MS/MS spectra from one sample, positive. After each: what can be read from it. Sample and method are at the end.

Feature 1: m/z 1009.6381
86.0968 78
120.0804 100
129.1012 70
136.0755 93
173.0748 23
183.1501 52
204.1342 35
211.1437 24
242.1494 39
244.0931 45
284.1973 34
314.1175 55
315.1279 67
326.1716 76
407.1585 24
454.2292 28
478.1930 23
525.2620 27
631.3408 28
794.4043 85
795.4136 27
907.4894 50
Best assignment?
Fragments with one fitting formula: 136.0755 C8H10NO+, 120.0804 C8H10N+, 86.0968 C5H12N+. Commonly read as 136.0755 (tyrosine immonium), 120.0804 (phenylalanine immonium), 86.0968 (leucine or isoleucine immonium), though other structures fit. Formula: undetermined. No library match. Retention 5.2 min.

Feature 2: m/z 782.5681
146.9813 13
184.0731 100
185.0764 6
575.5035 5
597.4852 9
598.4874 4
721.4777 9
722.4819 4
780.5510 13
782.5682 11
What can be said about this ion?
Ion formula probably C44H81NO8P+. Class: Glycerophospholipids. Confidence 0.70. Retention 9.3 min.
Peak assignments: m/z 184.0731 C5H15NO4P+; m/z 575.5035 C37H67O4+; m/z 782.5682 precursor

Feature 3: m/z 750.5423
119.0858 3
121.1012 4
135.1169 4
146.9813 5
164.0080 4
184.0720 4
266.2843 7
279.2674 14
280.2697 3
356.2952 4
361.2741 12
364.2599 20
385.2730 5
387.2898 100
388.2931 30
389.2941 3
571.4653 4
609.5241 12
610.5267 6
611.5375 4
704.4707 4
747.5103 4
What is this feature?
Tentatively the lipid PE O-38:6 (C43H76NO7P, [M+H]+). Confidence 0.54. Retention 9.2 min.
Peak assignments: m/z 121.1012 C9H13+; m/z 266.2843 C18H36N+; m/z 279.2674 C19H35O+; m/z 361.2741 C23H37O3+; m/z 364.2599 C18H39NO4P+; m/z 385.2730 C25H37O3+; m/z 387.2898 C25H39O3+; m/z 609.5241 C41H69O3+; m/z 611.5375 C41H71O3+

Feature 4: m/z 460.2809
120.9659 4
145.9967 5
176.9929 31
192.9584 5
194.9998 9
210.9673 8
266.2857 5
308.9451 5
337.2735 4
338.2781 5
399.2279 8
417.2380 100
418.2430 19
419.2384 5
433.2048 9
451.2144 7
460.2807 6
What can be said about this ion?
Tentatively the lipid LPE O-16:1 (C21H44NO6P, [M+Na]+). Confidence 0.53. Retention 6.3 min.
Peak assignments: m/z 145.9967 C2H6NNaO3P+; m/z 176.9929 C3H7NaO5P+; m/z 399.2279 C19H37NaO5P+; m/z 417.2380 C19H39NaO6P+; m/z 460.2807 precursor

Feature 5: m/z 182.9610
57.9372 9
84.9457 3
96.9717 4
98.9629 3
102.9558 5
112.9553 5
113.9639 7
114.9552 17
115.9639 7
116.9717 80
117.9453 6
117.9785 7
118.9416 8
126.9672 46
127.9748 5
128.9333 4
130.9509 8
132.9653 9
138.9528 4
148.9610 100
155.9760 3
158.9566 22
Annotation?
Likely inorganic or metal-containing ion. Confidence 0.80. Retention 12.2 min.

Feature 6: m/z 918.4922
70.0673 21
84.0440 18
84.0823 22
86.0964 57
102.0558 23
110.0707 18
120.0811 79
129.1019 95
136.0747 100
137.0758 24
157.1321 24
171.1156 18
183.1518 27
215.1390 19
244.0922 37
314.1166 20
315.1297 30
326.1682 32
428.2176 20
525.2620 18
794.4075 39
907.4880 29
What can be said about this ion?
Fragments with one fitting formula: 120.0811 C8H10N+, 110.0707 C5H8N3+, 86.0964 C5H12N+, 84.0440 C4H6NO+. Commonly read as 120.0811 (phenylalanine immonium), 110.0707 (histidine immonium), 86.0964 (leucine or isoleucine immonium), though other structures fit. Formula: undetermined. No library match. Retention 5.1 min.

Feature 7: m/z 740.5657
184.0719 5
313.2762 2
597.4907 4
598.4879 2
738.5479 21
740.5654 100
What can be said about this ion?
Composition C40H79NNaO9+; not identified further. Another ion of the same compound would help confirm this. Retention 8.8 min.

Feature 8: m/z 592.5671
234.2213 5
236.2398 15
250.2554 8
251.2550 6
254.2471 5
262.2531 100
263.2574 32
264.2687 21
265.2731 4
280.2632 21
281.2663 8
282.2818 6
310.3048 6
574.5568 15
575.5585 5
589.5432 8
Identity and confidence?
Tentatively the lipid Cer 38:2;O2 (C38H73NO3, [M+H]+). Confidence 0.68. Retention 9.9 min.
Peak assignments: m/z 234.2213 C16H28N+; m/z 254.2471 C16H32NO+; m/z 262.2531 C18H32N+; m/z 264.2687 C18H34N+; m/z 280.2632 C18H34NO+; m/z 574.5568 C38H72NO2+

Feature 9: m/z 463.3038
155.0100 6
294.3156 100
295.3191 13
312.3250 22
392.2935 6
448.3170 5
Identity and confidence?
Ion formula probably C25H44NaO6+. This scan alone may not settle the call. Retention 6.8 min.

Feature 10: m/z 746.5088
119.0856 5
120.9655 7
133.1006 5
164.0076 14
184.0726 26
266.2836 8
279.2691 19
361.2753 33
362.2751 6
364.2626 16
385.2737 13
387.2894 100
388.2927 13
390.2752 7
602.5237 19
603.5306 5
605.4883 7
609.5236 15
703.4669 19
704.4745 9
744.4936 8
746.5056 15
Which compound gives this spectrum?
Ion formula probably C41H74NNaO7P+. Confidence 0.72. Retention 9.2 min.
Peak assignments: m/z 119.0856 C9H11+; m/z 133.1006 C10H13+; m/z 164.0076 C2H8NNaO4P+; m/z 266.2836 C18H36N+; m/z 279.2691 C19H35O+; m/z 385.2737 C25H37O3+; m/z 387.2894 C25H39O3+; m/z 603.5306 C37H72NaO4+; m/z 605.4883 C39H66NaO3+; m/z 703.4669 C39H69NaO7P+; m/z 746.5056 precursor

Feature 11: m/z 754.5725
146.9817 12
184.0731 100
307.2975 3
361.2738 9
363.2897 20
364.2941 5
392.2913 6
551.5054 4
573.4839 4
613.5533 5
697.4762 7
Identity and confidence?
Ion formula probably C43H81NO7P+. Retention 9.9 min.
Peak assignments: m/z 184.0731 C5H15NO4P+; m/z 361.2738 C23H37O3+; m/z 363.2897 C23H39O3+; m/z 392.2913 C20H43NO4P+; m/z 613.5533 C41H73O3+

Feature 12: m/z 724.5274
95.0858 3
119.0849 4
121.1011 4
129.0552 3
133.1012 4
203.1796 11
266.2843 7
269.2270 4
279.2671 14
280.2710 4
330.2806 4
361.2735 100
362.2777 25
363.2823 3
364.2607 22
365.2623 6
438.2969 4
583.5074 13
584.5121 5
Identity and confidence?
Tentatively the lipid PE O-36:5 (C41H74NO7P, [M+H]+). Confidence 0.55. Retention 9.2 min.
Peak assignments: m/z 121.1011 C9H13+; m/z 203.1796 C15H23+; m/z 266.2843 C18H36N+; m/z 279.2671 C19H35O+; m/z 361.2735 C23H37O3+; m/z 364.2607 C18H39NO4P+; m/z 583.5074 C39H67O3+

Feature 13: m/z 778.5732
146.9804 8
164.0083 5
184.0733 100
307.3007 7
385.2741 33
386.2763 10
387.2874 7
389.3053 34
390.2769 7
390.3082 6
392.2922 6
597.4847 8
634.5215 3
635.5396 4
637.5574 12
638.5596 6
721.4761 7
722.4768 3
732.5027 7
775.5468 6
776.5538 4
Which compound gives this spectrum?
Ion formula probably C45H81NO7P+. Confidence 0.69. Retention 9.6 min.
Peak assignments: m/z 184.0733 C5H15NO4P+; m/z 307.3007 C21H39O+; m/z 385.2741 C25H37O3+; m/z 387.2874 C25H39O3+; m/z 389.3053 C25H41O3+; m/z 392.2922 C20H43NO4P+; m/z 637.5574 C43H73O3+

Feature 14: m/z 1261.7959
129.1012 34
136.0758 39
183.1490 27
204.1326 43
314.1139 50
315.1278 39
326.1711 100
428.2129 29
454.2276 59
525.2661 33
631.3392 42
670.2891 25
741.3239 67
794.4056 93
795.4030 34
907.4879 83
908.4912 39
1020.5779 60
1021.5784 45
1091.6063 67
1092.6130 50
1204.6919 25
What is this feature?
Fragments with one fitting formula: 136.0758 C8H10NO+. Commonly read as 136.0758 (tyrosine immonium), though other structures fit. Formula: undetermined. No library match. Retention 5.2 min.

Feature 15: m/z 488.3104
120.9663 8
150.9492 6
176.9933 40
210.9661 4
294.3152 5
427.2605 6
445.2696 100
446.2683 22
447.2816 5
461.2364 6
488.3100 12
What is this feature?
Likely the lipid LPE O-18:1 (C23H48NO6P, [M+Na]+). Another ion of the same compound would help confirm this. Confidence 0.84. Retention 6.7 min.
Peak assignments: m/z 294.3152 C20H40N+; m/z 445.2696 C21H43NaO6P+; m/z 488.3100 precursor

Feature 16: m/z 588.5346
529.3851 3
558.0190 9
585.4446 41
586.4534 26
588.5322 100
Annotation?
Composition C36H71NNaO3+; not identified further. Another ion of the same compound would help confirm this. Retention 9.9 min.

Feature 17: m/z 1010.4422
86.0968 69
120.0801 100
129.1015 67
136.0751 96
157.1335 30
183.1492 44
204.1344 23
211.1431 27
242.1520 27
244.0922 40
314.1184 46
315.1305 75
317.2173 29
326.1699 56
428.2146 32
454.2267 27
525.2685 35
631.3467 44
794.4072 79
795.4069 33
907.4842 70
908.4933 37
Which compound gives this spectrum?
Ion formula probably C43H68N11O13S2+. Confidence 0.72. Retention 5.2 min.
Peak assignments: m/z 86.0968 C5H12N+; m/z 120.0801 C8H10N+; m/z 129.1015 C6H13N2O+; m/z 136.0751 C8H10NO+; m/z 157.1335 C8H17N2O+; m/z 183.1492 C10H19N2O+; m/z 204.1344 C8H18N3O3+; m/z 211.1431 C11H19N2O2+; m/z 317.2173 C14H29N4O4+; m/z 907.4842 C41H67N10O13+

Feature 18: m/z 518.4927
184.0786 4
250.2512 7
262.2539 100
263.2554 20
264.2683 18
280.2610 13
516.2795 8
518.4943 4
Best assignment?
Ion C34H64NO2+, likely [M+H-H2O]+ of C34H65NO3; structure open. This scan alone may not settle the call. Confidence 0.93. Retention 9.2 min.
Peak assignments: m/z 262.2539 C18H32N+; m/z 264.2683 C18H34N+; m/z 518.4943 precursor

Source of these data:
Source: Homo sapiens
Instrument: impact
Clinical group: inflammatory bowel disease
Material: intestinal biopsy
